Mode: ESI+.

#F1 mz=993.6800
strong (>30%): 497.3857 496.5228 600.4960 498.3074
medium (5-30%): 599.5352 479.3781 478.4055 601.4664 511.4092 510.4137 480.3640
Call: Tentative composition C48H101N2O14P2+. The selected precursor is its M+2 isotope peak. Estimated probability 0.65. Retention 7.6 min.

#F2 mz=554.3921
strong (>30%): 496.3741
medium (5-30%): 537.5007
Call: Tentative composition C26H57N3O7P+. A better scan would help confirm this. Retention 7.7 min.

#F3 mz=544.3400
strong (>30%): 485.2647 [C25H42O7P+ (C3H9N lost)] 104.1069 [C5H14NO+]
medium (5-30%): 544.3383 [C28H51NO7P+ (precursor)]
weak (<5%): 146.9820
Call: Probably LPC 20:4, C28H50NO7P, as [M+H]+. Estimated probability 0.87. Retention 7.8 min.

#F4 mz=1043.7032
strong (>30%): 522.3566 184.0737 [C5H15NO4P+] 104.1070 [C5H14NO+]
medium (5-30%): 504.3460 523.3591
Call: Ion formula C52H105N2O14P2+; adduct and structure open. Estimated probability 0.99. Retention 7.8 min.

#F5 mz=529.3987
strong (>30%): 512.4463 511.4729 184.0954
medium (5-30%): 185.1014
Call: Tentative composition C32H53N2O4+. A better scan would help confirm this. Much of the strong signal is not assigned to this ion. Retention 7.8 min.

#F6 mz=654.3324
strong (>30%): 581.2432 [C29H43O8P2+ (C4H11N lost)] 637.3063 [C33H51O8P2+ (NH3 lost)] 654.3311 [C33H54NO8P2+ (precursor)] 598.2710 [C29H46NO8P2+ (C4H8 lost)] 369.1830 [C19H30O5P+]
medium (5-30%): 525.1820 [C25H35O8P2+ (C8H19N lost)] 542.2077 [C25H38NO8P2+ (C8H16 lost)] 313.1209 [C15H22O5P+] 393.0869 [C15H23O8P2+] 184.0735 [C5H15NO4P+] 181.0257 [C5H10O5P+]
weak (<5%): 283.1053 469.1069
Call: Tentative composition C33H54NO8P2+. A better scan would help confirm this. Estimated probability 0.73. Retention 7.9 min.

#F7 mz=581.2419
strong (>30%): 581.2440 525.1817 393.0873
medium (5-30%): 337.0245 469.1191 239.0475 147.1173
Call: Neutral losses: C4H8 to 525.1817. Low-mass fragments fit 147.1173 C11H15+. Retention 7.9 min.

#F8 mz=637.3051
strong (>30%): 581.2433 [C29H43O8P2+ (C4H8 lost)] 525.1809 [C25H35O8P2+ (C8H16 lost)]
medium (5-30%): 393.0868 [C15H23O8P2+] 637.3065 [C33H51O8P2+ (precursor)] 337.0240 [C11H15O8P2+]
weak (<5%): 469.1190 [C21H27O8P2+ (C12H24 lost)]
Call: Tentative composition C33H51O8P2+. Another ion of the same compound would help confirm this. Estimated probability 0.69. Retention 8.0 min.

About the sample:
Organism: Homo sapiens
Mass spectrometer: LTQ Velos ETD
This injection: material: blood plasma; method: LC-MS/MS lipidomics positive mode; clinical group: reference population, no known metabolic disease
Project: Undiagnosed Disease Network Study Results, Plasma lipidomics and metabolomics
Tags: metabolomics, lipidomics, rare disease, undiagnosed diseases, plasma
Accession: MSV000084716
